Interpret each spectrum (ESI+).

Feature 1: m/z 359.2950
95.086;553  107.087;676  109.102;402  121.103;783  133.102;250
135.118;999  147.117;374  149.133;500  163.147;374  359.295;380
Composition C24H39O2+; not identified further. Likely class: Steroids and steroid derivatives. A better scan would help confirm this. Estimated probability 0.98. RT 436 s.
Fragment ions: 95.086 = C7H11+ | 107.087 = C8H11+ | 109.102 = C8H13+ | 133.102 = C10H13+ | 135.118 = C10H15+ | 147.117 = C11H15+ | 149.133 = C11H17+ | 359.295 = C24H39O2+ precursor

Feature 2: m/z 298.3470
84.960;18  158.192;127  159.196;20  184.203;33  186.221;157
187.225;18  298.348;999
Composition C20H44N+; not identified further. A better scan would help confirm this. RT 420 s.

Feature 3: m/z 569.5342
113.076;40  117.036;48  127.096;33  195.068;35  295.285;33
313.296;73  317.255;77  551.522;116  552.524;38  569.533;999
Reads as inorganic or metal-containing ion. A better scan would help confirm this. Estimated probability 0.78. RT 519 s.

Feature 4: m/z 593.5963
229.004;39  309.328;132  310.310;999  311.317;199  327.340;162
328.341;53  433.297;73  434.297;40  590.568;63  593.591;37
Likely formula C38H76N2O2 ([M+H]+, ion C38H77N2O2+). A better scan would help confirm this. Estimated probability 0.87. RT 630 s.
Chance of each structure for C38H76N2O2 [M+H]+: 0.35 CCCCCCCCCCCCCCCCCC(=O)NCCNC(=O)CCCCCCCCCCCCCCCCC | 0.09 N-(2-aminoethyl)-N-octadecanoyloctadecanamide, CCCCCCCCCCCCCCCCCC(=O)N(CCN)C(=O)CCCCCCCCCCCCCCCCC | 0.56 none of these
Fragment ions: 309.328 = C20H41N2+ | 310.310 = C20H40NO+

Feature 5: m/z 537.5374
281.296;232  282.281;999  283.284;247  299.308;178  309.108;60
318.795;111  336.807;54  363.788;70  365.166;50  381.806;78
Tentative composition C34H69N2O2+. A better scan would help confirm this. RT 626 s.

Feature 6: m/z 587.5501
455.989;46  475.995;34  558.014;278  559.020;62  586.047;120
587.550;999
Composition C36H72N2NaO2+; not identified further. This ion alone may not settle the call. RT 614 s.

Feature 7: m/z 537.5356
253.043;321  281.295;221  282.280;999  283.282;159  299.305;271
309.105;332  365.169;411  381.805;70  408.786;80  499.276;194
Likely N-[2-(hexadecanoylamino)ethyl]hexadecanamide, CCCCCCCCCCCCCCCC(=O)NCCNC(=O)CCCCCCCCCCCCCCC or a close isomer (C34H68N2O2, [M+H]+). Likely class: Fatty Acyls. Estimated probability 0.72. RT 599 s.
Chance of each structure for C34H68N2O2 [M+H]+: 0.72 N-[2-(hexadecanoylamino)ethyl]hexadecanamide, CCCCCCCCCCCCCCCC(=O)NCCNC(=O)CCCCCCCCCCCCCCC | 0.28 none of these
Fragment ions: 281.295 = C18H37N2+ | 282.280 = C18H36NO+ | 299.305 = C18H39N2O+

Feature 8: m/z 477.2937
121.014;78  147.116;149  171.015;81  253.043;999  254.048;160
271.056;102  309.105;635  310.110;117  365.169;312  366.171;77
Fragments with one fitting formula: 147.116 C11H15+. RT 597 s.

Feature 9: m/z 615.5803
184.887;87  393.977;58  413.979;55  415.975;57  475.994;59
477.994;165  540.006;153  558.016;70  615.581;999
Composition C38H76N2NaO2+; not identified further. This ion alone may not settle the call. RT 588 s.

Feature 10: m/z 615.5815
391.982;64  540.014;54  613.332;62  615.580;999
Composition C38H76N2NaO2+; not identified further. This ion alone may not settle the call. RT 558 s.

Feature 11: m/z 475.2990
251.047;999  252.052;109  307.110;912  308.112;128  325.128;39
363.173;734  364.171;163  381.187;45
Likely formula C28H43O4P ([M+H]+, ion C28H44O4P+). Likely class: Organic phosphoric acids and derivatives. Estimated probability 0.90. RT 534 s.
Chance of each structure for C28H43O4P [M+H]+: 0.30 bis(2,4-ditert-butylphenyl) hydrogen phosphate, CC(C)(C)c1ccc(OP(=O)(O)Oc2ccc(C(C)(C)C)cc2C(C)(C)C)c(C(C)(C)C)c1 | 0.07 bis(2,6-ditert-butylphenyl) hydrogen phosphate, CC(C)(C)c1cccc(C(C)(C)C)c1OP(=O)(O)Oc1c(C(C)(C)C)cccc1C(C)(C)C | 0.04 CC(C)(C)CC(C)(C)c1ccc(OP(=O)(O)Oc2ccc(C(C)(C)CC(C)(C)C)cc2)cc1 | 0.03 bis(3,5-ditert-butylphenyl) hydrogen phosphate, CC(C)(C)c1cc(OP(=O)(O)Oc2cc(C(C)(C)C)cc(C(C)(C)C)c2)cc(C(C)(C)C)c1 | 0.56 none of these
Fragment ions: 251.047 = C12H12O4P+ | 307.110 = C16H20O4P+ | 363.173 = C20H28O4P+

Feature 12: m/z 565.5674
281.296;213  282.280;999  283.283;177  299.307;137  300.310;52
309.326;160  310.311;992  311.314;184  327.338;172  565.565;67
Likely N-[2-(hexadecanoylamino)ethyl]octadecanamide, CCCCCCCCCCCCCCCCCC(=O)NCCNC(=O)CCCCCCCCCCCCCCC or a close isomer (C36H72N2O2, [M+H]+). Likely class: Fatty Acyls. Estimated probability 0.73. RT 647 s.
Chance of each structure for C36H72N2O2 [M+H]+: 0.73 N-[2-(hexadecanoylamino)ethyl]octadecanamide, CCCCCCCCCCCCCCCCCC(=O)NCCNC(=O)CCCCCCCCCCCCCCC | 0.27 none of these
Fragment ions: 281.296 = C18H37N2+ | 282.280 = C18H36NO+ | 299.307 = C18H39N2O+ | 309.326 = C20H41N2+ | 310.311 = C20H40NO+ | 327.338 = C20H43N2O+ | 565.565 = C36H73N2O2+ precursor

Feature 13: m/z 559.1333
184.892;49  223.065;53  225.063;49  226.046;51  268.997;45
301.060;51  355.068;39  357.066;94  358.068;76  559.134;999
Reads as siloxane background ion. A better scan would help confirm this. Estimated probability 0.93. RT 521 s.

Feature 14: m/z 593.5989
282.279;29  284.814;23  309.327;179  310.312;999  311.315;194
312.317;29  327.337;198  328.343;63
Likely CCCCCCCCCCCCCCCCCC(=O)NCCNC(=O)CCCCCCCCCCCCCCCCC or a close isomer (C38H76N2O2, [M+H]+). Likely class: Fatty Acyls. Estimated probability 0.75. RT 569 s.
Chance of each structure for C38H76N2O2 [M+H]+: 0.75 CCCCCCCCCCCCCCCCCC(=O)NCCNC(=O)CCCCCCCCCCCCCCCCC | 0.25 none of these
Fragment ions: 309.327 = C20H41N2+ | 310.312 = C20H40NO+ | 327.337 = C20H43N2O+

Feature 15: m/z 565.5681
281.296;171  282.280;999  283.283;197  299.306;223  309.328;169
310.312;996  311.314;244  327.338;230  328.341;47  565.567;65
Likely N-[2-(hexadecanoylamino)ethyl]octadecanamide, CCCCCCCCCCCCCCCCCC(=O)NCCNC(=O)CCCCCCCCCCCCCCC or a close isomer (C36H72N2O2, [M+H]+). Likely class: Fatty Acyls. Estimated probability 0.73. RT 618 s.
Chance of each structure for C36H72N2O2 [M+H]+: 0.73 N-[2-(hexadecanoylamino)ethyl]octadecanamide, CCCCCCCCCCCCCCCCCC(=O)NCCNC(=O)CCCCCCCCCCCCCCC | 0.27 none of these
Fragment ions: 281.296 = C18H37N2+ | 282.280 = C18H36NO+ | 299.306 = C18H39N2O+ | 309.328 = C20H41N2+ | 310.312 = C20H40NO+ | 327.338 = C20H43N2O+ | 565.567 = C36H73N2O2+ precursor

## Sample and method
Organism or sample type: Acinonyx jubatus
Instrument: maXis
Sample metadata: method: C18 positive ESI maXis; health: healthy; material: feces; treatment: diet change to new meat diet
Dataset: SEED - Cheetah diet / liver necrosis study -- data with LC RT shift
